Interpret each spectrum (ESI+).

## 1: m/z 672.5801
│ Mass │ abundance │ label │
│ 184.0723 │ 24 │  │
│ 293.2065 │ 91 │ C18H29O3+ │
│ 321.2385 │ 38 │ C20H33O3+ │
│ 355.2833 │ 32 │ C21H39O4+ │
│ 381.3000 │ 37 │  │
│ 383.3151 │ 100 │ C23H43O4+ │
│ 384.3187 │ 27 │  │
│ 419.2764 │ 50 │  │
│ 549.4842 │ 26 │  │
│ 587.4670 │ 62 │  │
Annotation: Best ion formula, uncertain: C39H78NO7+. Another ion of the same compound would help confirm this. Retention 700 s.

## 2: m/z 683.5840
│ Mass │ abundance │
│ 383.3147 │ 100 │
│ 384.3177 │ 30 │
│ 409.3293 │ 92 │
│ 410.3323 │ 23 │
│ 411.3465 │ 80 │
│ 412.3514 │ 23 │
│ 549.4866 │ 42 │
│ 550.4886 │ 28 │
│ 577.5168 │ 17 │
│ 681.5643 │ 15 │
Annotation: No formula scored well. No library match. Retention 734 s.

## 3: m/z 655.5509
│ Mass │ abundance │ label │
│ 355.2832 │ 76 │ C21H39O4+ │
│ 356.2875 │ 19 │  │
│ 381.2989 │ 68 │ C23H41O4+ │
│ 382.3012 │ 20 │  │
│ 383.3152 │ 100 │ C23H43O4+ │
│ 384.3192 │ 25 │  │
│ 409.3312 │ 39 │ C25H45O4+ │
│ 410.3340 │ 19 │  │
│ 521.4549 │ 35 │ C33H61O4+ (loss of C6H14O3) │
│ 549.4891 │ 45 │  │
Annotation: Best ion formula, uncertain: C39H75O7+. Retention 698 s.

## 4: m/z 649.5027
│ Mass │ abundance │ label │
│ 155.0664 │ 6 │ C6H12NaO3+ │
│ 299.2206 │ 7 │ C17H31O4+ │
│ 327.2520 │ 4 │ C19H35O4+ │
│ 393.2607 │ 7 │ C21H38NaO5+ │
│ 421.2937 │ 4 │  │
│ 495.4396 │ 17 │ C31H59O4+ (loss of C6H11NaO3) │
│ 496.4426 │ 6 │  │
│ 517.4244 │ 13 │  │
│ 518.4274 │ 5 │  │
│ 649.5015 │ 100 │ C37H70NaO7+ (precursor) │
Annotation: Best ion formula, uncertain: C37H70NaO7+. Retention 717 s.

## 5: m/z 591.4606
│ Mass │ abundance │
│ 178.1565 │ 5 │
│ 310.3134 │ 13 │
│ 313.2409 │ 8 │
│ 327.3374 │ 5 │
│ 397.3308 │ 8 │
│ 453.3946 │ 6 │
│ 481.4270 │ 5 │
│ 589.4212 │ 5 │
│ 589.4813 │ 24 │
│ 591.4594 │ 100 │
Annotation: Best ion formula, uncertain: C34H64NaO6+. A better scan would help confirm this. Retention 723 s.

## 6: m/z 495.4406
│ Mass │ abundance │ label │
│ 71.0852 │ 8 │ C5H11+ │
│ 81.0693 │ 6 │ C6H9+ │
│ 85.1021 │ 18 │  │
│ 95.0853 │ 16 │ C7H11+ │
│ 97.1003 │ 5 │ C7H13+ │
│ 109.1001 │ 31 │ C8H13+ │
│ 123.1151 │ 12 │ C9H15+ │
│ 183.1728 │ 9 │ C12H23O+ │
│ 239.2365 │ 7 │ C16H31O+ │
│ 495.4398 │ 100 │ C31H59O4+ (precursor) │
Annotation: Best ion formula, uncertain: C31H59O4+. Retention 684 s.

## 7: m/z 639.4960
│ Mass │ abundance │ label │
│ 337.2725 │ 9 │ C21H37O3+ │
│ 355.2850 │ 7 │  │
│ 369.3019 │ 5 │  │
│ 383.3143 │ 6 │ C23H43O4+ │
│ 639.4947 │ 100 │ C41H67O5+ (precursor) │
Annotation: Best ion formula, uncertain: C41H67O5+. Retention 697 s.

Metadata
Source given for the study: food metagenome
MS platform: maXis
Run details: food source: complex; material: Bechamel Lasagna; extract: ethanol-water (19:1); method: C18 reverse phase UHPLC, maXis Impact HD, ESI positive, LC-MS/MS
Project: GFOP - Food - Italy - Italy plate1
